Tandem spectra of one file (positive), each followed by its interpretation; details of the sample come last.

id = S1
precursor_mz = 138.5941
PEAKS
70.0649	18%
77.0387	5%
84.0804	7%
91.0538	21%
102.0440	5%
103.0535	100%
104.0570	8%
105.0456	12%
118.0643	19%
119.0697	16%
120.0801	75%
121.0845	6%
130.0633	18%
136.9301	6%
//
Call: Unassigned. It comes off at 28 s.

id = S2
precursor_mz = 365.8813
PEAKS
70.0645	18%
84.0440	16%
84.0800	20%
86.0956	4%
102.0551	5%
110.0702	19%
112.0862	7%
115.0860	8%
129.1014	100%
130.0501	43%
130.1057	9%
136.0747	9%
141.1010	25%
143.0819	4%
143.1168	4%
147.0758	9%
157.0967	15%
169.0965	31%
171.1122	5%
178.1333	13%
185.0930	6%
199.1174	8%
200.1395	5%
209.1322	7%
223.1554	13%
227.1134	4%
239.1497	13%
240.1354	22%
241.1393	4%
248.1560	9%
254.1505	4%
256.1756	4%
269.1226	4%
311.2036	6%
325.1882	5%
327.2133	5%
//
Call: Small ions: 115.0860 C5H11N2O+, 102.0551 C4H8NO2+, 84.0800 C5H10N+, 84.0440 C4H6NO+, 70.0645 C4H8N+. Possible markers: 84.0800 (lysine or pipecolate immonium), 84.0440 (glutamate or glutamine fragment), 70.0645 (proline immonium). It comes off at 43 s.

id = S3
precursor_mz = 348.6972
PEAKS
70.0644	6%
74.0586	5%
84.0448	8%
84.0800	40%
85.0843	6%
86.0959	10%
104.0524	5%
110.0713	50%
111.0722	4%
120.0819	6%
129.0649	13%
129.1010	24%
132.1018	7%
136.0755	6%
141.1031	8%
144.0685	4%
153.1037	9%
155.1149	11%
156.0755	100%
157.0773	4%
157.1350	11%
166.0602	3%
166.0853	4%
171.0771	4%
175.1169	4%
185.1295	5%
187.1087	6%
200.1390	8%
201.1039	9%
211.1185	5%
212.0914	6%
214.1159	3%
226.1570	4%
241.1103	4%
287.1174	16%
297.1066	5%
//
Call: Small ions: 136.0755 C8H10NO+, 132.1018 C6H14NO2+, 86.0959 C5H12N+, 84.0800 C5H10N+, 84.0448 C4H6NO+, 70.0644 C4H8N+. Possible markers: 84.0800 (lysine or pipecolate immonium). It comes off at 54 s.

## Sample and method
Sample origin: Mus musculus
MS platform: impact
Sample: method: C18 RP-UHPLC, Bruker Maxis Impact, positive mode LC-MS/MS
Tags: GNPS, Metabolomics, mus musculus
